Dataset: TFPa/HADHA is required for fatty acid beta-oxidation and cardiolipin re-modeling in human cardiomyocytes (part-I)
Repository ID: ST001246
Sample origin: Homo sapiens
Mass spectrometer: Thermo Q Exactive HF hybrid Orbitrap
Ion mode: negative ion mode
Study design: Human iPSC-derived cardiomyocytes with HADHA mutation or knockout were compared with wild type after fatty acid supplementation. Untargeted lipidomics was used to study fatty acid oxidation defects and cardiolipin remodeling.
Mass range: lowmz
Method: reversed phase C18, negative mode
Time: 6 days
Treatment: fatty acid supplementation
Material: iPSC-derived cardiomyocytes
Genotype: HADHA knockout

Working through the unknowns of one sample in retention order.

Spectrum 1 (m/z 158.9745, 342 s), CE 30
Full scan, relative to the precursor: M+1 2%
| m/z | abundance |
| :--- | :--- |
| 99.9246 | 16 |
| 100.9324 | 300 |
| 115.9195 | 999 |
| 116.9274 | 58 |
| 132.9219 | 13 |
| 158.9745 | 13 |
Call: Likely inorganic or metal-containing ion. (p = 0.80)

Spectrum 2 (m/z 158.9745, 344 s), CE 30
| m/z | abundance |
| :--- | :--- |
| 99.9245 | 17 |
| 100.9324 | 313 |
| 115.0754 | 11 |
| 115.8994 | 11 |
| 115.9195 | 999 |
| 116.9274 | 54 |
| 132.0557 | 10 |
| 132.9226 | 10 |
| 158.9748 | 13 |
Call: Likely inorganic or metal-containing ion. (p = 0.80)

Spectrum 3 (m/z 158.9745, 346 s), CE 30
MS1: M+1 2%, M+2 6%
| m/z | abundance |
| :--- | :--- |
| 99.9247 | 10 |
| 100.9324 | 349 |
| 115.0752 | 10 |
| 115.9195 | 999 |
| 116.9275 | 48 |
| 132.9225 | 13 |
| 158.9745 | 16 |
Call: Likely inorganic or metal-containing ion. (p = 0.80)

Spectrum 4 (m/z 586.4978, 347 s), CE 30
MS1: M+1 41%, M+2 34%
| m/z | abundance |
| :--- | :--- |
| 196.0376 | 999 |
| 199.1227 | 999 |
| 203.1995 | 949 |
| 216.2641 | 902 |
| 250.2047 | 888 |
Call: Ion formula C35H69ClNO3-; adduct and structure open. This ion alone may not settle the call. Some main peaks are unassigned, so the spectrum may be mixed.

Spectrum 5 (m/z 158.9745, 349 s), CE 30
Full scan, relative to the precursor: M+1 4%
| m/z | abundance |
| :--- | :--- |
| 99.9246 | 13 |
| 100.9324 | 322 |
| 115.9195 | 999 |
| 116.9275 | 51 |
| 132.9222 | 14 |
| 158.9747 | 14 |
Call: Likely inorganic or metal-containing ion. (p = 0.80)

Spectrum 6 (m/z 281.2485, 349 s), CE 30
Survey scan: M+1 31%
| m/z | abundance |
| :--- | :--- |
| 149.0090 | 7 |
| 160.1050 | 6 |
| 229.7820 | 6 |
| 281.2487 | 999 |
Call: Ion formula C18H33O2-; adduct and structure open. Possibly formed in the source.

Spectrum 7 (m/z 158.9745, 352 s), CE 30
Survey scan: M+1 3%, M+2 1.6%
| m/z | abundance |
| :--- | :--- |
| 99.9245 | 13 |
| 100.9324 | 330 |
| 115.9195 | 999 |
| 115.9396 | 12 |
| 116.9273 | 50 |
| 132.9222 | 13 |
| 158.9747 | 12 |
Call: Likely inorganic or metal-containing ion. (p = 0.80)

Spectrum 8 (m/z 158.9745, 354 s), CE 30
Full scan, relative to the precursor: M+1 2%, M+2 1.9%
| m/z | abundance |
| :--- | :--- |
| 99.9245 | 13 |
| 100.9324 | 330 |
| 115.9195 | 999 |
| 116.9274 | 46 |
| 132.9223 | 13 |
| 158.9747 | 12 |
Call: Likely inorganic or metal-containing ion. (p = 0.80)

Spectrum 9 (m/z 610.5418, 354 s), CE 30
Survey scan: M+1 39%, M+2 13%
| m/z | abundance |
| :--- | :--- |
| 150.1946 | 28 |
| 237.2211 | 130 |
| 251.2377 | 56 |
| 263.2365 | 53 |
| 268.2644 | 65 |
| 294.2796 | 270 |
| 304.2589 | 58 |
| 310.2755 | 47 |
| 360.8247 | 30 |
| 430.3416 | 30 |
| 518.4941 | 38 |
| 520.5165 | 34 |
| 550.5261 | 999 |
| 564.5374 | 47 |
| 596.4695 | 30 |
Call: Tentative composition C37H72NO5-. This ion alone may not settle the call. Some main peaks are unassigned, so the spectrum may be mixed.

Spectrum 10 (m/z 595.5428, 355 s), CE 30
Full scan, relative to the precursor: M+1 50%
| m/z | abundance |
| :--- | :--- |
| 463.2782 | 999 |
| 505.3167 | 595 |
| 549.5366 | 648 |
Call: Tentative composition C36H71N2O4-. Some main peaks are unassigned, so the spectrum may be mixed.

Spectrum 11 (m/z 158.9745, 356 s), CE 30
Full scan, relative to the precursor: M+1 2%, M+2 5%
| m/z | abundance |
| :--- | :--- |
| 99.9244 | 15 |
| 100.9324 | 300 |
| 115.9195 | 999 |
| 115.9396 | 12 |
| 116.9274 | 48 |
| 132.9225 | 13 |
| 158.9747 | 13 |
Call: Likely inorganic or metal-containing ion. (p = 0.80)

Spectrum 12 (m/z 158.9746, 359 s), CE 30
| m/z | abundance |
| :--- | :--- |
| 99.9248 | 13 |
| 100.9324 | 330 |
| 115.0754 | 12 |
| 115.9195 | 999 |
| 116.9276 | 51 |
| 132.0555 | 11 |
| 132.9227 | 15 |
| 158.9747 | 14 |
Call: Likely inorganic or metal-containing ion. (p = 0.80)

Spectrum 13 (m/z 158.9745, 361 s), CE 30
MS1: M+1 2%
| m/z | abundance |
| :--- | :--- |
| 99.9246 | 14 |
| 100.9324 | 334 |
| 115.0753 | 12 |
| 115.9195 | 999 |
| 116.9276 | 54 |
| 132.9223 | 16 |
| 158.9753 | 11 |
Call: Likely inorganic or metal-containing ion. (p = 0.80)

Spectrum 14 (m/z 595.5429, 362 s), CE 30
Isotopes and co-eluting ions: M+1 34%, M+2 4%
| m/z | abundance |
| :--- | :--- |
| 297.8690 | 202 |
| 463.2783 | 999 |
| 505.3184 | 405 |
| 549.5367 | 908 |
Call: Tentative composition C36H71N2O4-. Some main peaks are unassigned, so the spectrum may be mixed.

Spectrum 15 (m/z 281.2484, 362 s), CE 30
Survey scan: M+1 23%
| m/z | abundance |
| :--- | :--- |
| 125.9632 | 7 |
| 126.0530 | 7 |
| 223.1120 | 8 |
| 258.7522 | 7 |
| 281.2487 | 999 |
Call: Ion formula C18H33O2-; adduct and structure open. Possibly formed in the source.

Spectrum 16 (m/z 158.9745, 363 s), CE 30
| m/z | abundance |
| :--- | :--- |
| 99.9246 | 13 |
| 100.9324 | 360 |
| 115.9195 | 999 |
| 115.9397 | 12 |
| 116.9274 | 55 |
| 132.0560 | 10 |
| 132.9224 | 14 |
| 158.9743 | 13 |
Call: Likely inorganic or metal-containing ion. (p = 0.80)

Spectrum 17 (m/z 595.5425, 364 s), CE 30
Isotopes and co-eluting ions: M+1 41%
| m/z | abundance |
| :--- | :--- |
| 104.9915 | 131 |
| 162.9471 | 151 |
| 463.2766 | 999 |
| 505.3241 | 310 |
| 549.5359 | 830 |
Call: Tentative composition C36H71N2O4-. Some main peaks are unassigned, so the spectrum may be mixed.

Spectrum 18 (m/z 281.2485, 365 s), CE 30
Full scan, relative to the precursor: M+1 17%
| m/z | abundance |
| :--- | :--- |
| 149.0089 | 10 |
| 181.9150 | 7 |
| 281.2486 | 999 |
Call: Ion formula C18H33O2-; adduct and structure open. Possibly formed in the source.

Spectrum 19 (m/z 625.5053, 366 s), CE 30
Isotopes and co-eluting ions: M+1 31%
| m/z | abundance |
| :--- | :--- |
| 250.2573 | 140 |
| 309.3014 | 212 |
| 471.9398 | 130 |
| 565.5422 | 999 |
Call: Likely inorganic or metal-containing ion. (p = 0.65)
